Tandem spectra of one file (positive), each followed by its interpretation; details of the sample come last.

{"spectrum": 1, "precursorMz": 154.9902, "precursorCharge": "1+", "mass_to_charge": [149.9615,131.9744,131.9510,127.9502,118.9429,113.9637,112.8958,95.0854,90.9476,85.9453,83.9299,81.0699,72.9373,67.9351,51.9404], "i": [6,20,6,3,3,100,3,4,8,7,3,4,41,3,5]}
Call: Reads as inorganic or metal-containing ion. RT = 4.7 min

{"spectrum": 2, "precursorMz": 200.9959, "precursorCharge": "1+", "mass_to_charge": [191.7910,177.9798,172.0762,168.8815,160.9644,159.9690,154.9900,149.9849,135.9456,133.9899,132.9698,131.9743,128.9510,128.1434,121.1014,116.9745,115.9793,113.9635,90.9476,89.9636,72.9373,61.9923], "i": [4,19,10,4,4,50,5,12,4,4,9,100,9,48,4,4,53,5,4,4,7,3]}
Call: Reads as inorganic or metal-containing ion. RT = 4.7 min

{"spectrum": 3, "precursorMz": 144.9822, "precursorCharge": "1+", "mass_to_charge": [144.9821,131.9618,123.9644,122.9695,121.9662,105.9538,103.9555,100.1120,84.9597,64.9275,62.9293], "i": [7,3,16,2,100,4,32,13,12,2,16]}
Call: Reads as inorganic or metal-containing ion. RT = 4.7 min

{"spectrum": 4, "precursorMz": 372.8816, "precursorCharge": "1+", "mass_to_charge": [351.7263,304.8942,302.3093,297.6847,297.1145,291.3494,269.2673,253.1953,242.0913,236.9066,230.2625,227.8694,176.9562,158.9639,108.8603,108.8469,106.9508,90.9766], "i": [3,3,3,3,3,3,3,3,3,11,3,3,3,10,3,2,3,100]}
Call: Reads as inorganic or metal-containing ion. RT = 4.7 min

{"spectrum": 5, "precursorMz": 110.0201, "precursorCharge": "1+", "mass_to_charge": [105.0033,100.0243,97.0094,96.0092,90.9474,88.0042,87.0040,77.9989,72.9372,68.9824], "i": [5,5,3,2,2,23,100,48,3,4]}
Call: Reads as magnesium adduct ion (MgC2H4N3O+). RT = 4.7 min

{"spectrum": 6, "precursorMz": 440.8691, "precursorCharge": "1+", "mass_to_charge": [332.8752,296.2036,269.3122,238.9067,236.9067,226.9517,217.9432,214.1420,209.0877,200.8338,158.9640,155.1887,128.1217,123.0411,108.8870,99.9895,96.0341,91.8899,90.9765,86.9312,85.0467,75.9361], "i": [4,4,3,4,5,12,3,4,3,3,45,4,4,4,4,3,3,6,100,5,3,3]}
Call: Reads as inorganic or metal-containing ion. RT = 4.8 min

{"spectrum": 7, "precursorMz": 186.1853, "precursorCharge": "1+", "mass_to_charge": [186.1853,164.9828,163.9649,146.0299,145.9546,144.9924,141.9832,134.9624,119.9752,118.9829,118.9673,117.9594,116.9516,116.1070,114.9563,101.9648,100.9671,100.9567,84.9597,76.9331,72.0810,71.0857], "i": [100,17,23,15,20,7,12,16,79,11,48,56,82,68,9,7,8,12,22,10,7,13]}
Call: Likely formula C11H23NO ([M+H]+, ion C11H24NO+). Some main peaks are unassigned, so the spectrum may be mixed. RT = 4.8 min

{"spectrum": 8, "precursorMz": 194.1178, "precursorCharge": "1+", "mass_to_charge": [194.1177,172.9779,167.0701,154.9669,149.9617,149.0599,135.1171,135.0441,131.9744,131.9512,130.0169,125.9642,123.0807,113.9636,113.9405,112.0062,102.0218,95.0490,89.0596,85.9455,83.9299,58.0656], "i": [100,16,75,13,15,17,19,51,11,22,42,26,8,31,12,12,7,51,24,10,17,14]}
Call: Best ion formula, uncertain: C11H16NO2+. Some main peaks are unassigned, so the spectrum may be mixed. RT = 4.9 min

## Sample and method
Acquired on: Q Exactive
Sample metadata: run type: blank
Data set: Mice GI lumen contents
Tags: Metabolomics, Mice, Mice GI contents
